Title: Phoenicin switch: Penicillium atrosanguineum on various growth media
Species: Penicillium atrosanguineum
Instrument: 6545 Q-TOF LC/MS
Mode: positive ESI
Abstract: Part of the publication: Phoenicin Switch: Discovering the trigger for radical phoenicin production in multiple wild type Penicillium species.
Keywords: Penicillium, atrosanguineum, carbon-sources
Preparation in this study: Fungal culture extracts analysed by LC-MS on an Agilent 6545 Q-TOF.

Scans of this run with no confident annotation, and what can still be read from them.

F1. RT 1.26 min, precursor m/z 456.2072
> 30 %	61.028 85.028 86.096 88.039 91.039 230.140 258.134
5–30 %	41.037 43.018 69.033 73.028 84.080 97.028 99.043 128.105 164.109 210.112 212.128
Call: C18H34NO12+; most likely C18H33NO12 as [M+H]+. No structure assigned.
Possible structures for C18H33NO12 [M+H]+ (probability): CC(C)CC(NCC1(O)OC(CO)C(OC2OC(CO)C(O)C(O)C2O)C1O)C(=O)O (0.07); CC(C)CC(NCC1(O)OCC(O)C(OC2OC(CO)C(O)C(O)C2O)C1O)C(=O)O (0.05); not listed (0.88)
Fragment ions: m/z 43.018 C2H3O+; m/z 61.028 C2H5O2+; m/z 69.033 C4H5O+; m/z 73.028 C3H5O2+; m/z 84.080 C5H10N+; m/z 85.028 C4H5O2+; m/z 86.096 C5H12N+; m/z 88.039 C3H6NO2+; m/z 91.039 C3H7O3+; m/z 97.028 C5H5O2+; m/z 99.043 C5H7O2+; m/z 210.112 C11H16NO3+; m/z 212.128 C11H18NO3+

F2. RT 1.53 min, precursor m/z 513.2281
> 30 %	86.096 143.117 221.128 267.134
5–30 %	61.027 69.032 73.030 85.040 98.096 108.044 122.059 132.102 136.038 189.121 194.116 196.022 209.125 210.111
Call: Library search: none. Formula candidates: C21H33N6O9+, score 0.12. Small ions: 143.117 C7H15N2O+, 132.102 C6H14NO2+, 108.044 C6H6NO+, 98.096 C6H12N+, 86.096 C5H12N+, 85.040 C3H5N2O+.

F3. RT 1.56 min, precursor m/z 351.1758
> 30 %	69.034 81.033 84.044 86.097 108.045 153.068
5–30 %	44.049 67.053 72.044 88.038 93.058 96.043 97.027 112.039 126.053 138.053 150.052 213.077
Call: C14H27N2O8+; most likely C14H26N2O8 as [M+H]+. No structure assigned. This scan alone may not settle the call.
Fragment ions: m/z 44.049 C2H6N+; m/z 69.034 C4H5O+; m/z 72.044 C3H6NO+; m/z 81.033 C5H5O+; m/z 84.044 C4H6NO+; m/z 86.097 C5H12N+; m/z 96.043 C5H6NO+; m/z 108.045 C6H6NO+; m/z 112.039 C5H6NO2+

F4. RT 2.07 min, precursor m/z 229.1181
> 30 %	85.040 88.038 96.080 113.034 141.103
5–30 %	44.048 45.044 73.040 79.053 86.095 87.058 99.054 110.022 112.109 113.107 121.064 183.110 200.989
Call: C10H17N2O4+; most likely C10H16N2O4 as [M+H]+. No structure assigned. This scan alone may not settle the call.
Possible structures for C10H16N2O4 [M+H]+ (probability): CC(C)CC1NC(=O)C(CC(=O)O)NC1=O (0.15); 2-(5-butan-2-yl-3,6-dioxopiperazin-2-yl)acetic acid, CCC(C)C1NC(=O)C(CC(=O)O)NC1=O (in silico) (0.04); not listed (0.81)
Fragment ions: m/z 44.048 C2H6N+; m/z 79.053 C6H7+; m/z 85.040 C3H5N2O+; m/z 86.095 C5H12N+; m/z 96.080 C6H10N+; m/z 99.054 C4H7N2O+; m/z 113.034 C4H5N2O2+; m/z 113.107 C6H13N2+; m/z 121.064 C8H9O+

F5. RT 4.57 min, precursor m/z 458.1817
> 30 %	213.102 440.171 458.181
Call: Tentative composition C25H24N5O4+.
Fragment ions: m/z 213.102 C13H13N2O+; m/z 440.171 C25H22N5O3+ loss of H2O; m/z 458.181 precursor
